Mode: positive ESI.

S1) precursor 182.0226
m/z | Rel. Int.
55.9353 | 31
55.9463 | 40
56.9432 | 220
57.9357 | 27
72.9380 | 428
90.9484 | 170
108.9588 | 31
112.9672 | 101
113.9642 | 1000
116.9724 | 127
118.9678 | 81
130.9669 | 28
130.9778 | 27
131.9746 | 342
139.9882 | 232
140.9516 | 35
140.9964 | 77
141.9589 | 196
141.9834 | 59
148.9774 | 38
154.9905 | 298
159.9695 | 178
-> Reads as inorganic or metal-containing ion. (p = 0.80). Eluted at 13.9 min.

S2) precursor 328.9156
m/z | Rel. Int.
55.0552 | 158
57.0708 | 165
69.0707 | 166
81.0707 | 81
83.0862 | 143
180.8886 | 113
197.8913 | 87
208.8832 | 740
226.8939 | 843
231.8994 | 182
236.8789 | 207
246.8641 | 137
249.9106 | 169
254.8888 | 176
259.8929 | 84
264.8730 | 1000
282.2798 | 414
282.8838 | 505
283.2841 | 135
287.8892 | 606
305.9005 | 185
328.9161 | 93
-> Reads as inorganic or metal-containing ion. (p = 0.80). Eluted at 13.9 min.

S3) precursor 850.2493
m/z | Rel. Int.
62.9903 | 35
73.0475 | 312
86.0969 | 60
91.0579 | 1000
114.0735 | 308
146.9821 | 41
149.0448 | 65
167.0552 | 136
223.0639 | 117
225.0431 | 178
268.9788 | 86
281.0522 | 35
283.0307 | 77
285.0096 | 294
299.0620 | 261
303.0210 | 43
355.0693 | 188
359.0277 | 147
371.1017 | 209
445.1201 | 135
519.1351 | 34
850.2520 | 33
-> Reads as siloxane background ion. (p = 0.95). Eluted at 14.4 min.

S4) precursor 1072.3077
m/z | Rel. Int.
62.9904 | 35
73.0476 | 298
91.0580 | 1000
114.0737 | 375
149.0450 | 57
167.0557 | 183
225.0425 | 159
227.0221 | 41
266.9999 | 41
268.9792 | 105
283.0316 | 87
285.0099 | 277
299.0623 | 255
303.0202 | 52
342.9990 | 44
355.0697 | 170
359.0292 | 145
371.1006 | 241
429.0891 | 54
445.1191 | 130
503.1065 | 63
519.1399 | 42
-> Reads as siloxane background ion. (p = 0.95). Eluted at 14.4 min.

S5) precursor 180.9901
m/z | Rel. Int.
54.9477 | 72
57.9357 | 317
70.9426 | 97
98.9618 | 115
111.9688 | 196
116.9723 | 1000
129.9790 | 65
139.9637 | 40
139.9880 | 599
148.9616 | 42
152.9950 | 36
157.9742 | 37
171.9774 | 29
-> Reads as inorganic or metal-containing ion. (p = 0.80). Eluted at 14.5 min.

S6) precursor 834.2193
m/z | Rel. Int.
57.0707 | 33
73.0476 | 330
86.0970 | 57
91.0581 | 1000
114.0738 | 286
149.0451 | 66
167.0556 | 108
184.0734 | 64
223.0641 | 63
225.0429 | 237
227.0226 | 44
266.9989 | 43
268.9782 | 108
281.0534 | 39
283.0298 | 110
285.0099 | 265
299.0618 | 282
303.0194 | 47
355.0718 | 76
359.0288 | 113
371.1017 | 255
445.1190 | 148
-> Reads as siloxane background ion. (p = 0.95). Eluted at 14.6 min.

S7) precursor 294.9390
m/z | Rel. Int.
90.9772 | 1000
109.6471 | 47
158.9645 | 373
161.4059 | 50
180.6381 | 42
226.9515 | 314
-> Reads as inorganic or metal-containing ion. (p = 0.80). Eluted at 14.8 min.

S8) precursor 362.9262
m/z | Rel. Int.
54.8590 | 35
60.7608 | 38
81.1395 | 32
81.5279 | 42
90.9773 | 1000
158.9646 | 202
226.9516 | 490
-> Reads as inorganic or metal-containing ion. (p = 0.80). Eluted at 14.9 min.

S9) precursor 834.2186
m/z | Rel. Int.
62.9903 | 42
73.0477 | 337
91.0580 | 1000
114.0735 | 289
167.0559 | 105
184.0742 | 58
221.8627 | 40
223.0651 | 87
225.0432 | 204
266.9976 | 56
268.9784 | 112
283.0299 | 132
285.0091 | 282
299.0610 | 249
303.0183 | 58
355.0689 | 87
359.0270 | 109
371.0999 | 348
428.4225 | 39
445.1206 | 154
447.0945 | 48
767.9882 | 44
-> Reads as siloxane background ion. (p = 0.95). Eluted at 15.1 min.

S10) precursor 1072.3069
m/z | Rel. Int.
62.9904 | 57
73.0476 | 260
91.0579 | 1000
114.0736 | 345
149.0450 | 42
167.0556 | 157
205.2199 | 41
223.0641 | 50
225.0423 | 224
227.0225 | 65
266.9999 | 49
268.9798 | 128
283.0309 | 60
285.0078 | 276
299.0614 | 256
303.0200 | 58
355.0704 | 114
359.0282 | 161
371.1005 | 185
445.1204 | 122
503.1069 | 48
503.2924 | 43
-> Reads as siloxane background ion. (p = 0.95). Eluted at 15.4 min.

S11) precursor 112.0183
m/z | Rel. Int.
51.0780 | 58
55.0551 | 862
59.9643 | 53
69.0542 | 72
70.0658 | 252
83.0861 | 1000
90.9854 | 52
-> No formula scored well. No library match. Eluted at 15.4 min.

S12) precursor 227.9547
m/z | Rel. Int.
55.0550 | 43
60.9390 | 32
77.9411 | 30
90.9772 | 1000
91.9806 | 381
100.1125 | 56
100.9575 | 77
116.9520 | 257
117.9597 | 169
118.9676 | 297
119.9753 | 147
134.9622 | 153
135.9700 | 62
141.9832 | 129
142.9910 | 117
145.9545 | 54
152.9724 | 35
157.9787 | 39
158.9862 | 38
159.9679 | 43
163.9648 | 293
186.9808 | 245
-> Reads as inorganic or metal-containing ion. (p = 0.80). Eluted at 15.4 min.

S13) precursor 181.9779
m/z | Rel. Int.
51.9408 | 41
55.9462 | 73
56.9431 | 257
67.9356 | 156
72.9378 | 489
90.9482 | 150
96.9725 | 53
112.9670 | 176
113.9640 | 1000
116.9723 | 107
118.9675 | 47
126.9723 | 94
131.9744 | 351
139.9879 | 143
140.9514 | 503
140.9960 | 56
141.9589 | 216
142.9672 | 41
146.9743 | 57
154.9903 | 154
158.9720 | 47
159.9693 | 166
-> Reads as inorganic or metal-containing ion. (p = 0.80). Eluted at 15.7 min.

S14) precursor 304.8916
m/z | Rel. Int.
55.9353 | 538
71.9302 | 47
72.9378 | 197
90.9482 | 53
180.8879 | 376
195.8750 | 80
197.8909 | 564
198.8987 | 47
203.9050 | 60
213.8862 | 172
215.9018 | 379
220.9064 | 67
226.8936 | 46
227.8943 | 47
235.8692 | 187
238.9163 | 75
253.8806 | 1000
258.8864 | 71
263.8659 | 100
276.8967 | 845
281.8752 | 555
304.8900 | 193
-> Reads as inorganic or metal-containing ion. (p = 0.80). Eluted at 15.7 min.

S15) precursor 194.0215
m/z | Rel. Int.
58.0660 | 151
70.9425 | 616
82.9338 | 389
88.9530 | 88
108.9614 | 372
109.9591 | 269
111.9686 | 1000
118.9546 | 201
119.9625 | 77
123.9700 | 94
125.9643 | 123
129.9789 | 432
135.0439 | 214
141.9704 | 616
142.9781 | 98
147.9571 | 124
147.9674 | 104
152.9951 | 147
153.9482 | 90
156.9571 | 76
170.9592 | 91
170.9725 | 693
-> Reads as inorganic or metal-containing ion. (p = 0.80). Eluted at 15.9 min.

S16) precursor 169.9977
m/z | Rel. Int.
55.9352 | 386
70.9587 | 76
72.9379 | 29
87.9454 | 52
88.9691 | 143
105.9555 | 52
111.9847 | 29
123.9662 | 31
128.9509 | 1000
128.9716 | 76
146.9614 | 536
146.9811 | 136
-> Reads as inorganic or metal-containing ion. (p = 0.80). Eluted at 16.0 min.

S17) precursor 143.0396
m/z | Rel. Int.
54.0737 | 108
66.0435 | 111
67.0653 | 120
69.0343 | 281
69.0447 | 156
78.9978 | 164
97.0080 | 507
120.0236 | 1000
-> No formula scored well. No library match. Eluted at 16.3 min.

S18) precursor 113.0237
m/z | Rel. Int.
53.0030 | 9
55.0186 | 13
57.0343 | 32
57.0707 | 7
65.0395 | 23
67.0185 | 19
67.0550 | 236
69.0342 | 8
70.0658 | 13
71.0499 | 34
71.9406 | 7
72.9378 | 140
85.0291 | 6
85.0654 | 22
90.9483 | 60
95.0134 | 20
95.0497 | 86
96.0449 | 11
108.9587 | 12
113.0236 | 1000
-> Best ion formula, uncertain: C5H5O3+. Eluted at 17.2 min.

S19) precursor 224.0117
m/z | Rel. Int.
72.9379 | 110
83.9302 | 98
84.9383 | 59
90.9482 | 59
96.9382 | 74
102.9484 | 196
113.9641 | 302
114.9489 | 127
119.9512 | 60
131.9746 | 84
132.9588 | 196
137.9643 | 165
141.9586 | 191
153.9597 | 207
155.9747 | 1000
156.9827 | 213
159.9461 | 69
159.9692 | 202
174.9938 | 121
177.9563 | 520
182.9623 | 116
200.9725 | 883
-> Reads as inorganic or metal-containing ion. (p = 0.80). Eluted at 17.3 min.

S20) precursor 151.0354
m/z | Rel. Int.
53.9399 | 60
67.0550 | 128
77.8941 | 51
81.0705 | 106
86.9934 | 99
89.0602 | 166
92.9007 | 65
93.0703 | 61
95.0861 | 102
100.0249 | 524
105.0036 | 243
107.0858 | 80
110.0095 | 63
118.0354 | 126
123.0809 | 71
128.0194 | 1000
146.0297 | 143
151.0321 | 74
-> Probably not a sample metabolite as such: magnesium adduct ion, MgC5H7N2O2+. (p = 0.60). Eluted at 17.7 min.

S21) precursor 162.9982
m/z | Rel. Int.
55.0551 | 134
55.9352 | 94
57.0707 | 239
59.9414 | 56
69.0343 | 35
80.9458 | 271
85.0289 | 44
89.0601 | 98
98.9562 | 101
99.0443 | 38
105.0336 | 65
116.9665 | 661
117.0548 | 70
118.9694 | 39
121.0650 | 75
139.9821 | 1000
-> Reads as inorganic or metal-containing ion. (p = 0.80). Eluted at 17.9 min.

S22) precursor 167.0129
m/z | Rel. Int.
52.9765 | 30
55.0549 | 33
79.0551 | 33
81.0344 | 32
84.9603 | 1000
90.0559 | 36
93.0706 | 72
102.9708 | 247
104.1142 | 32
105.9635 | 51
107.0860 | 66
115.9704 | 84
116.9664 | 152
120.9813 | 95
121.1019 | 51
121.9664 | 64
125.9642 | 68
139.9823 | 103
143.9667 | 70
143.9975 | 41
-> Reads as inorganic or metal-containing ion. (p = 0.80). Eluted at 17.9 min.

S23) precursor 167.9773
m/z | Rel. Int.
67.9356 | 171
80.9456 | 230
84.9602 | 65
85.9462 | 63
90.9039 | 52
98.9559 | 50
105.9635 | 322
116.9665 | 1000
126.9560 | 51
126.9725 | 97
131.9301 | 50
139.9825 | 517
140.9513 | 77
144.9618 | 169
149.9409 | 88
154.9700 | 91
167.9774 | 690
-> Reads as inorganic or metal-containing ion. (p = 0.80). Eluted at 18.0 min.

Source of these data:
Instrument: Q Exactive
Study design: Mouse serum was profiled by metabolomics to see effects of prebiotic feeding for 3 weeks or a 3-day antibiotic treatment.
This injection: run type: blank
Project: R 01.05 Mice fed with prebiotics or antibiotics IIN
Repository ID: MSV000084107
